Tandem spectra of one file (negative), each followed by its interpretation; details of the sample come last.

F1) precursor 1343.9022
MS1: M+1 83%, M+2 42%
253.217:100[C16H29O2-] 1343.901:66[C73H133O17P2- precursor] 643.435:46 152.995:39[C3H6O5P-] 389.210:23[C19H34O6P-] 407.220:5[C19H36O7P-] 96.969:5[H2O4P-] 779.428:5 227.201:4 699.458:4 225.186:3 279.234:3 281.249:3 301.799:3 669.448:3 615.403:3 671.465:2
Assignment: C73H133O17P2-; most likely C73H134O17P2 as [M-H]-. No structure assigned. Class: Glycerophospholipids. Elutes at 8.3 min. Collision energy 40.

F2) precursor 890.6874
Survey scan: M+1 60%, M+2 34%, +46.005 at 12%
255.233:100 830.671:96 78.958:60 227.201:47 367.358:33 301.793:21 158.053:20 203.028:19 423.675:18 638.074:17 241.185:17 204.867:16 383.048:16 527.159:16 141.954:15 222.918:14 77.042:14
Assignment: A weak lead: PE 42:0, C47H94NO8P, [M+CH3COO]-. Elutes at 8.4 min. Collision energy 40.

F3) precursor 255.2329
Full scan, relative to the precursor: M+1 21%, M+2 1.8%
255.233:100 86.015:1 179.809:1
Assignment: Ion formula probably C16H31O2-. This scan alone may not settle the call. Elutes at 8.4 min. Collision energy 40.

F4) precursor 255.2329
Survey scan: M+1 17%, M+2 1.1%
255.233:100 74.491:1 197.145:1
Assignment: Ion formula probably C16H31O2-. This scan alone may not settle the call. Elutes at 8.5 min. Collision energy 40.

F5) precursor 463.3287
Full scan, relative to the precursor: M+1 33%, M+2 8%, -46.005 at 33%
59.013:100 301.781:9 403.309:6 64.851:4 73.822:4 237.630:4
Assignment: Ion formula probably C24H47O8-. This scan alone may not settle the call. Elutes at 8.4 min. Collision energy 40.

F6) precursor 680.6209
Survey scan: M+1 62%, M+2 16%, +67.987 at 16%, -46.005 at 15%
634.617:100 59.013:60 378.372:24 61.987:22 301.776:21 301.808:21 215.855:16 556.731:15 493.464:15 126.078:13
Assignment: Ion formula C42H82NO5-; adduct and structure open. This scan alone may not settle the call. Elutes at 8.4 min. Collision energy 40.

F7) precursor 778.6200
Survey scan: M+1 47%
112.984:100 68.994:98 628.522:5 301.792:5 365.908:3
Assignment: Ion formula C44H83F3NO6-; adduct and structure open. This ion alone may not settle the call. Elutes at 8.4 min. Collision energy 40.

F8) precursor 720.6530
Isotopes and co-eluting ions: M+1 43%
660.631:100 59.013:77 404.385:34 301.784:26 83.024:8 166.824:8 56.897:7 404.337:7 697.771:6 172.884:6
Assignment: Ion formula C45H86NO5-; adduct and structure open. This scan alone may not settle the call. Elutes at 8.3 min. Collision energy 40.

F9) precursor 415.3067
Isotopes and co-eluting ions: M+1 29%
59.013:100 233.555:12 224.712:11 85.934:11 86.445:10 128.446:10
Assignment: Ion formula probably C23H43O6-. This scan alone may not settle the call. Elutes at 8.4 min. Collision energy 40.

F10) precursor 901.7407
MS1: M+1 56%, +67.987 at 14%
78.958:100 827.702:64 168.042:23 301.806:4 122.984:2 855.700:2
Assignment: Ion formula C51H102N2O8P-; adduct and structure open. Elutes at 8.4 min. Collision energy 40.

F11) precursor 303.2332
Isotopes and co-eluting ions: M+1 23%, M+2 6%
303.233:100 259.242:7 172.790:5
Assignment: Ion formula C20H31O2-; adduct and structure open. This scan alone may not settle the call. Elutes at 8.5 min. Collision energy 40.

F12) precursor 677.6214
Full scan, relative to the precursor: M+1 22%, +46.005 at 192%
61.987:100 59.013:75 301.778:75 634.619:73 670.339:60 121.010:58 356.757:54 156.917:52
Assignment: Likely inorganic or metal-containing ion. Elutes at 8.4 min. Collision energy 40.

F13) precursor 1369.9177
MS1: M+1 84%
253.217:100[C16H29O2-] 1369.916:87[C75H135O17P2- precursor] 152.995:45[C3H6O5P-] 643.435:29 279.233:29[C18H31O2-] 669.450:26 389.210:19[C19H34O6P-] 415.227:6[C28H31O3-] 96.968:5[H2O4P-] 407.218:5 281.249:3 671.471:3 301.809:3 805.445:3 253.187:3 227.202:2 251.203:2 641.420:2
Assignment: C75H135O17P2-; most likely C75H136O17P2 as [M-H]-. No structure assigned. Class: Glycerophospholipids. Elutes at 8.4 min. Collision energy 40.

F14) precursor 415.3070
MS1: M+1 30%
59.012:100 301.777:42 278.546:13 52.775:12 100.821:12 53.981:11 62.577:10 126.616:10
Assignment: Ion formula probably C23H43O6-. Some main peaks are unassigned, so the spectrum may be mixed. Elutes at 8.5 min. Collision energy 40.

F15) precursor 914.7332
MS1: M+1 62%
854.709:100[C50H96NO9- (loss of C2H4O2)] 71.013:35 301.801:33 89.023:27 674.644:26[C44H84NO3-] 119.034:17[C4H7O4-] 101.023:15[C4H5O3-] 692.647:9 365.377:8 436.421:7 85.029:7[C4H5O2-] 78.958:7 734.372:6 363.214:6
Assignment: A weak lead: HexCer 44:1;O3, C50H97NO9, [M+CH3COO]-. This scan alone may not settle the call. Elutes at 8.5 min. Collision energy 40.

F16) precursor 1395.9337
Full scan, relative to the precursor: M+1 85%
253.217:100[C16H29O2-] 1395.932:98[C77H137O17P2- precursor] 152.995:59[C3H6O5P-] 279.233:38[C18H31O2-] 669.451:30 695.467:25 643.434:22 389.209:22[C19H34O6P-] 415.226:11 305.248:8[C20H33O2-] 407.218:8 281.249:6[C18H33O2-] 96.968:5 671.467:4 441.240:4 667.434:3 155.102:3 155.115:3
Assignment: Ion formula probably C77H137O17P2-. Elutes at 8.5 min. Collision energy 40.

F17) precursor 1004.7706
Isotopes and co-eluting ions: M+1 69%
303.233:100[C20H31O2-] 1004.762:68[C59H107NO9P- precursor] 301.785:50 283.265:36[C18H35O2-] 78.958:13[O3P-] 245.982:9
Assignment: [M-H]- of C59H108NO9P; a weak lead is CCC=CCC=CCC=CCC=CCCCCCCC(=O)OCC(COP(=O)(O)OCCNC(=O)CCCCC)OC(=O)CCCCCCCCCCCCCCCCCCCCCCCCCCC or something close to it. Elutes at 8.5 min. Collision energy 40.
Chance of each structure for C59H108NO9P [M-H]-: CCC=CCC=CCC=CCC=CCCCCCCC(=O)OC(COC(=O)CCCCCCCCCCCCCCCCC)COP(=O)(O)OCCNC(=O)CCCCCCCCCCCCCCC: 0.14; CCCCCC=CCC=CCC=CCC=CCCCC(=O)OC(COC(=O)CCCCCCCCCCCCCCCCC)COP(=O)(O)OCCNC(=O)CCCCCCCCCCCCCCC: 0.08; CCC=CCC=CCC=CCC=CCCCCCCC(=O)OCC(COP(=O)(O)OCCNC(=O)CCCCCCC)OC(=O)CCCCCCCCCCCCCCCCCCCCCCCCC: 0.06; CCC=CCC=CCC=CCC=CCCCCCCC(=O)OCC(COP(=O)(O)OCCNC(=O)CCCCCCCCC)OC(=O)CCCCCCCCCCCCCCCCCCCCCCC: 0.05; CCC=CCC=CCC=CCC=CCCCCCCC(=O)OCC(COP(=O)(O)OCCNC(=O)CCCCC)OC(=O)CCCCCCCCCCCCCCCCCCCCCCCCCCC: 0.05; other: 0.62

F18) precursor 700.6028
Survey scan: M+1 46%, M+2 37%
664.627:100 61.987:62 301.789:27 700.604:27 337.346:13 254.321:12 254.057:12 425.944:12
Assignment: Ion formula C42H83ClNO4-; adduct and structure open. This ion alone may not settle the call. Elutes at 8.4 min. Collision energy 40.

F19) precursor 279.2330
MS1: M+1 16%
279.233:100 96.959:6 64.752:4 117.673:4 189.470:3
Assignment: Ion formula probably C18H31O2-. This scan alone may not settle the call. Elutes at 8.5 min. Collision energy 40.

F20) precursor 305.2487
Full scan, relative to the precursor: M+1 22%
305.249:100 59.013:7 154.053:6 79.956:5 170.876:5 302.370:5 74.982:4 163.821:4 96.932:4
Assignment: Ion formula probably C20H33O2-. Possibly formed in the source. Elutes at 8.4 min. Collision energy 40.

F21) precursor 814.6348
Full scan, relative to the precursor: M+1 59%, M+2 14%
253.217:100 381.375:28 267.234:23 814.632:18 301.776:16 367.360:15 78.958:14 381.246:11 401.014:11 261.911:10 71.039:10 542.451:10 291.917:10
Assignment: C46H89NO8P-; most likely C46H90NO8P as [M-H]-. No structure assigned. Elutes at 8.4 min. Collision energy 40.

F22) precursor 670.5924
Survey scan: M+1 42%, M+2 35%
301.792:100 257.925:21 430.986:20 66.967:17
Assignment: Likely inorganic or metal-containing ion. Elutes at 8.4 min. Collision energy 40.

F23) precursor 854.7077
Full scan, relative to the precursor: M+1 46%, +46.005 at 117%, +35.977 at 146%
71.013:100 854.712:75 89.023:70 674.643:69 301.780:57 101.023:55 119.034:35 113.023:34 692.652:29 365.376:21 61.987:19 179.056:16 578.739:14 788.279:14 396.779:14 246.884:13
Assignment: Ion formula probably C50H96NO9-. This scan alone may not settle the call. Elutes at 8.5 min. Collision energy 40.

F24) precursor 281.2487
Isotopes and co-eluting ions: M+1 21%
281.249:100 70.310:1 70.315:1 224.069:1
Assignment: Ion formula probably C18H33O2-. Possibly formed in the source. Elutes at 8.4 min. Collision energy 40.

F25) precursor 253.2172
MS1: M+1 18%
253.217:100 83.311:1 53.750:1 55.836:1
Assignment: Ion formula probably C16H29O2-. This scan alone may not settle the call. Elutes at 8.4 min. Collision energy 40.

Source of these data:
Source: Homo sapiens; Rickettsia parkeri
Instrument: Thermo Q Exactive HF hybrid Orbitrap
Treatment: Rickettsia parkeri infection
Material: A549 cells
Time: 4 days
Strain: A549
Title: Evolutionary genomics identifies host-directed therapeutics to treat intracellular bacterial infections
